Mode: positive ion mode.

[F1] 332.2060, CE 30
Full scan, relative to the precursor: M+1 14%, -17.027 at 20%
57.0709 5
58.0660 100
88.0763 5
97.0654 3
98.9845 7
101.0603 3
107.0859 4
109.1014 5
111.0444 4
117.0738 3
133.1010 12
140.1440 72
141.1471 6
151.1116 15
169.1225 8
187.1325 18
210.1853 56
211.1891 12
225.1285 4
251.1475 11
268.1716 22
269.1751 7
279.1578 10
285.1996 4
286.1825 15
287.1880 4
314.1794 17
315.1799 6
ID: By mass alone: 169.1225 C10H17O2+, 140.1440 C9H18N+, 88.0763 C4H10NO+. RT = 12.0 min

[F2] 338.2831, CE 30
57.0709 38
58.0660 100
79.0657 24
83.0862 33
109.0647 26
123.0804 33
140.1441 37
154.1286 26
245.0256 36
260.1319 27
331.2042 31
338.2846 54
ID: By mass alone: 140.1441 C9H18N+, 83.0862 C6H11+. RT = 12.2 min

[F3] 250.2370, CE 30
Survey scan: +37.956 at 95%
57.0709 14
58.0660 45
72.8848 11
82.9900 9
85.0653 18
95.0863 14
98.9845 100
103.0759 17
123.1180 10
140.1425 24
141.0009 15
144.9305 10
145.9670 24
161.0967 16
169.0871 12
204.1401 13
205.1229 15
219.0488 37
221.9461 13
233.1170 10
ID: No confident match or formula. RT = 12.8 min

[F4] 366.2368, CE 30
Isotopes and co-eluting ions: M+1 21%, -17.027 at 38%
55.0551 3
72.0817 5 C4H10N+
81.0707 2
83.0496 100 C5H7O+
84.0534 4
87.0450 2
98.0966 9 C6H12N+
113.0602 5 C6H9O2+
115.0752 5 C6H11O2+
116.0710 14 C5H10NO2+
127.0757 4 C7H11O2+
142.1223 7 C8H16NO+
158.1173 62 C8H16NO2+
159.1217 4
ID: Best ion formula, uncertain: C19H32N3O4+. Another ion of the same compound would help confirm this. Estimated probability 0.73. RT = 13.0 min

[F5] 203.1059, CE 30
57.0709 4 C4H9+
69.0707 4 C5H9+
72.8853 2
77.0057 2
83.0862 5 C6H11+
92.8727 2
95.0169 7
97.0654 4
109.1014 3
111.0810 3
121.1011 4 C9H13+
125.0967 4
126.0549 3
126.9551 3
129.0705 2
138.0545 6
143.0866 3
144.9653 2
147.1178 2
157.1001 3
158.1531 3
161.0967 6 C11H13O+
167.0863 100 C13H11+
168.0885 6
169.0871 3
185.0949 63
186.0999 6
203.1061 20 C13H15O2+ precursor
ID: C13H15O2+; most likely C13H14O2 as [M+H]+. No structure assigned. Estimated probability 0.75. RT = 13.1 min

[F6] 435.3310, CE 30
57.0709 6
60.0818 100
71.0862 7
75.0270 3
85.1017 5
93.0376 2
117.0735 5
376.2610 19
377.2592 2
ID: Losses from the precursor: C3H9N to 376.2610. By mass alone: 85.1017 C6H13+, 71.0862 C5H11+. RT = 13.2 min

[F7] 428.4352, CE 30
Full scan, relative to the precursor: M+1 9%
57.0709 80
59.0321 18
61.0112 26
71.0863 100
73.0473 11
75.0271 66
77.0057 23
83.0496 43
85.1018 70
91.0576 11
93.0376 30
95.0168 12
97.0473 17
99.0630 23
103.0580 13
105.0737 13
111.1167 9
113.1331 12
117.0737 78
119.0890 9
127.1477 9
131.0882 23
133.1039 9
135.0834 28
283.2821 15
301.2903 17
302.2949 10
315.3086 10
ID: By mass alone: 113.1331 C8H17+, 85.1018 C6H13+, 83.0496 C5H7O+. RT = 13.4 min

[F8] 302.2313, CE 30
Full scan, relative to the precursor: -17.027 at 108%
57.0705 10 C4H9+
69.0707 5 C5H9+
71.0863 9 C5H11+
78.0762 5
83.0223 17
85.1018 7 C6H13+
95.0854 13 C7H11+
97.1017 7 C7H13+
99.0453 6 C5H7O2+
109.1014 9 C8H13+
123.1167 10 C9H15+
133.1011 9 C10H13+
135.1161 6
137.1330 5 C10H17+
207.1722 6
239.2016 100 C15H27O2+
240.2051 6
241.1577 10
267.1969 27 C16H27O3+
ID: C16H32NO4+; most likely C16H28O4 as [M+NH4]+. No structure assigned. Estimated probability 0.90. RT = 15.3 min

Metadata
Organism: Homo sapiens
Instrument: Agilent 6545 QTOF
Sample metadata: extract: 80% methanol; strain: MDA-MB-231; material: breast cancer cells; genotype: control (empty vector); chromatography: Reversed phase; Agilent InfityLab Poroshell 120 SB-C18 (100 x 2.1mm, 2.7um)
Study: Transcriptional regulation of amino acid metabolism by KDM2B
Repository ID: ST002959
